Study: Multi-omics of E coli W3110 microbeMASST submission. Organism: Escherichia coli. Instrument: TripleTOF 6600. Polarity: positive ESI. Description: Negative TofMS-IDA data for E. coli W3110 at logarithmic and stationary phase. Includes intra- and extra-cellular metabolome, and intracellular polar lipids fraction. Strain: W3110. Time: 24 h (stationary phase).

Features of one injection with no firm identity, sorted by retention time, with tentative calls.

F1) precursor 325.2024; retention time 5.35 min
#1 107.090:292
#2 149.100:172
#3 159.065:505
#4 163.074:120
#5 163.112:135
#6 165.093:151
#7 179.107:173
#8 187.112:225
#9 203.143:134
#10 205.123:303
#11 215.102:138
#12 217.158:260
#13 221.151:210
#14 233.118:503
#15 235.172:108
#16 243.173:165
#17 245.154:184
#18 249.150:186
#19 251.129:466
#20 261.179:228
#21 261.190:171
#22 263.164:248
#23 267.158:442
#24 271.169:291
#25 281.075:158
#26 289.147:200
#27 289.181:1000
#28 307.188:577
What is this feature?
Precursor loses 2 H2O to 289.181, 3 H2O to 271.169. Formula: undetermined. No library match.

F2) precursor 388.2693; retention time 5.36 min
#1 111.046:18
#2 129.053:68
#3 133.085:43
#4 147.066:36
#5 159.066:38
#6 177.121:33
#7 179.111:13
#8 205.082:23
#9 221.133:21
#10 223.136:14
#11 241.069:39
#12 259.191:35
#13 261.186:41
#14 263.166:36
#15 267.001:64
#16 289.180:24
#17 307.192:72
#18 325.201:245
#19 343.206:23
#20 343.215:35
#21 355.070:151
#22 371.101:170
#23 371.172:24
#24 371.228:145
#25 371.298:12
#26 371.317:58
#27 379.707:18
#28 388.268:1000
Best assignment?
Best ion formula, uncertain: C20H38NO6+. The call may need more than this one scan.

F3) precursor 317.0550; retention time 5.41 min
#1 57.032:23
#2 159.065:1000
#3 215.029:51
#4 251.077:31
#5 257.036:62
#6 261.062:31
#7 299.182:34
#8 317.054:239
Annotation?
Tentative formulas, best first: C10H13N4O6S+ (81% of fragment height). If right, neutral C10H12N4O6S, [M+H]+. Assuming C10H13N4O6S+: main product ions: 215.029 C7H7N2O6+, 159.065 C7H11O4+. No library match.

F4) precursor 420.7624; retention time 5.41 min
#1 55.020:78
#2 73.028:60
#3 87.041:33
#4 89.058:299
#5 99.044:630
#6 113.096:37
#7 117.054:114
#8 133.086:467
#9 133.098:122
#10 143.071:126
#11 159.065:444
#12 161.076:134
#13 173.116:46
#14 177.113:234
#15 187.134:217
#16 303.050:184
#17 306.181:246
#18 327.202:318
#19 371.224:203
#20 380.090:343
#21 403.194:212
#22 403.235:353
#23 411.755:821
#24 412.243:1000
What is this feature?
By mass alone: 143.071 C7H11O3+, 133.086 C6H13O3+, 117.054 C5H9O3+, 73.028 C3H5O2+. Formula: undetermined. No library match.

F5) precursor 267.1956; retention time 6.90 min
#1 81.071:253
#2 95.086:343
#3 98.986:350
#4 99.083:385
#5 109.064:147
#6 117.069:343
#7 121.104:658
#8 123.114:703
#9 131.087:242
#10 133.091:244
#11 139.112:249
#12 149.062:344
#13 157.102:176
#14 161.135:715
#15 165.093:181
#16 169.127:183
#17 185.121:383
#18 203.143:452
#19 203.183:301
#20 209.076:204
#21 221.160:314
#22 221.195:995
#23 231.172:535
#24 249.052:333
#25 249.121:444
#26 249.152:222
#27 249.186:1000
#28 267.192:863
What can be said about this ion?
The ion is C16H27O3+.

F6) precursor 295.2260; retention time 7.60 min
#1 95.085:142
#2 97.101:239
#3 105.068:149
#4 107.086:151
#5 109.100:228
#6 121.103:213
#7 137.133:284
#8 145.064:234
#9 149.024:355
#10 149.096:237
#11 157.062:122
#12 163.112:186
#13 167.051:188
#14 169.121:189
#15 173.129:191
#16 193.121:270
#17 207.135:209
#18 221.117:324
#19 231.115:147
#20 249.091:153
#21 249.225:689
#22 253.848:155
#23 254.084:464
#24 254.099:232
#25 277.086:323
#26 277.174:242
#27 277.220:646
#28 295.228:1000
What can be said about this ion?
Best ion formula, uncertain: C18H31O3+.

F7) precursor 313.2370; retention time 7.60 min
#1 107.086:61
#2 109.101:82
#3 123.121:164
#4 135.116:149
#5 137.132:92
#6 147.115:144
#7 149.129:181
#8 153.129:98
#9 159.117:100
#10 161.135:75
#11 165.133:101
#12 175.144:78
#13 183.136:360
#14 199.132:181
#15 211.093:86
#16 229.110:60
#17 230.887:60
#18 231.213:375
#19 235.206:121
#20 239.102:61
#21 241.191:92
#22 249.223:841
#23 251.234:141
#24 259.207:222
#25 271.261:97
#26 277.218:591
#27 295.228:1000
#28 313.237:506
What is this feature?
C18H33O4+; most likely C18H32O4 as [M+H]+. No structure assigned.

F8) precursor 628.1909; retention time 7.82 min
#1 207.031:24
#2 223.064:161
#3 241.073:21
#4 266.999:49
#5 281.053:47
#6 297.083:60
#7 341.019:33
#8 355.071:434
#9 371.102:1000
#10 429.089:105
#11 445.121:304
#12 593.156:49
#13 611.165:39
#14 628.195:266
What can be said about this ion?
Likely siloxane background ion.

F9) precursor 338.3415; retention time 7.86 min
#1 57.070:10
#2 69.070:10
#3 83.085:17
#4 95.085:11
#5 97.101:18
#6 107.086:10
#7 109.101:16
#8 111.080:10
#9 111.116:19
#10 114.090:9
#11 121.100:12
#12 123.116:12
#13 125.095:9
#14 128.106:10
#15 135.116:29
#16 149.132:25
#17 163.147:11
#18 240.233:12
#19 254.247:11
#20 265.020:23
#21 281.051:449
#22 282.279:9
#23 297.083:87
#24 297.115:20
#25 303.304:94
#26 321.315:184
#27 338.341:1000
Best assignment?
The ion is C22H44NO+.

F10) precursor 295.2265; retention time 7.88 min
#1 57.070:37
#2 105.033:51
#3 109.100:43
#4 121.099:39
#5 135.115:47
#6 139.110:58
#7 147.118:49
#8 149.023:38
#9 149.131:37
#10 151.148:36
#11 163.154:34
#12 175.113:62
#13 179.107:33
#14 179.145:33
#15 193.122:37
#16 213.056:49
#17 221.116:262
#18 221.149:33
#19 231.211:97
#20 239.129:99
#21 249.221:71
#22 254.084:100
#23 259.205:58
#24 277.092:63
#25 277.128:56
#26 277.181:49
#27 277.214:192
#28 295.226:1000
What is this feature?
The ion is C18H31O3+.

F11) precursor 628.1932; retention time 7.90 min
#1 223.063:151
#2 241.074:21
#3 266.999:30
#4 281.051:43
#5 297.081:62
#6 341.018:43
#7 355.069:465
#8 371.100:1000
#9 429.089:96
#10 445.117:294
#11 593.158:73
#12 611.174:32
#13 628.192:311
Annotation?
Likely siloxane background ion.

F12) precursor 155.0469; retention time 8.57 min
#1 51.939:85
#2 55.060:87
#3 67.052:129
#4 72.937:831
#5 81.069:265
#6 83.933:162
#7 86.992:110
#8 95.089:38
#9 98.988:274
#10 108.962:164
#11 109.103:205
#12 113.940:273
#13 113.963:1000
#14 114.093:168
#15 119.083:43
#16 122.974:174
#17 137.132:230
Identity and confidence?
Best ion formula, uncertain: C4H12O4P+. Some main peaks are unassigned, so the spectrum may be mixed.

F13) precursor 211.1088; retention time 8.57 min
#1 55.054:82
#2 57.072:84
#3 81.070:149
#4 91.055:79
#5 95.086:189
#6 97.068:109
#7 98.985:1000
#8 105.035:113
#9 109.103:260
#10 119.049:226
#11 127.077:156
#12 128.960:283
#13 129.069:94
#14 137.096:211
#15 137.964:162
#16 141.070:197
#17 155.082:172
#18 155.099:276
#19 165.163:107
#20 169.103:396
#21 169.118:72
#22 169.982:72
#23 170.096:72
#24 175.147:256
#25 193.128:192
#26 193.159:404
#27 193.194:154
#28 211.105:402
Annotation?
C8H20O4P+; most likely C8H19O4P as [M+H]+. No structure assigned.

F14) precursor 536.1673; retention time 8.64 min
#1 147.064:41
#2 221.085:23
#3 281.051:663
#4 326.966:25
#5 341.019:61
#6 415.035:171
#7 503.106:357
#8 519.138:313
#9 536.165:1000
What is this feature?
Likely siloxane background ion.

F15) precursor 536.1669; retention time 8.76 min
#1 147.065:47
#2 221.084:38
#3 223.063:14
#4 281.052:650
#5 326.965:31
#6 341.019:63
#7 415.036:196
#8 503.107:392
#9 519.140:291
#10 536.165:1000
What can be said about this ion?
Likely siloxane background ion.

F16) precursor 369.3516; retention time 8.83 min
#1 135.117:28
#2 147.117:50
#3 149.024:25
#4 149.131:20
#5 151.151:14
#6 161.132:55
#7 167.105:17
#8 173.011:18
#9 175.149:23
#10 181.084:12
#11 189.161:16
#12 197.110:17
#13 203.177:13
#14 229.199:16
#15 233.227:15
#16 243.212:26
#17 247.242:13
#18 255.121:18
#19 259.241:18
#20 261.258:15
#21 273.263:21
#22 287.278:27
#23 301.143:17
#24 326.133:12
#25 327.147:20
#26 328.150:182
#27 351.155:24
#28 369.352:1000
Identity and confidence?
The ion is C27H45+.

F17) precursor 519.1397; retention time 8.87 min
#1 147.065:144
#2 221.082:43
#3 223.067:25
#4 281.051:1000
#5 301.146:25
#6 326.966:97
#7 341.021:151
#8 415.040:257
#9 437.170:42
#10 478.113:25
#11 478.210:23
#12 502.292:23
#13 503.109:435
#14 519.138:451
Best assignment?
Likely siloxane background ion.

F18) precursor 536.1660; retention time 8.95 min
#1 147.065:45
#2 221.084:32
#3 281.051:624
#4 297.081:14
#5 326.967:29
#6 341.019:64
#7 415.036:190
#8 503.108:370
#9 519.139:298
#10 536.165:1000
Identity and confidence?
Likely siloxane background ion.

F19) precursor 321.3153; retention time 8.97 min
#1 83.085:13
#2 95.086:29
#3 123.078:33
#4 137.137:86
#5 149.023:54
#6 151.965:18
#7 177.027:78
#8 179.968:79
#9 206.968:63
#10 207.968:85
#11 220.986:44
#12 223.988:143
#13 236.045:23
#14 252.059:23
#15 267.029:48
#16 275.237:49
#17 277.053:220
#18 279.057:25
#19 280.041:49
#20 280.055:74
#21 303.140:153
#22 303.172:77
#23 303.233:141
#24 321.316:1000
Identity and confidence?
By mass alone: 95.086 C7H11+, 83.085 C6H11+. Formula: undetermined. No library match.
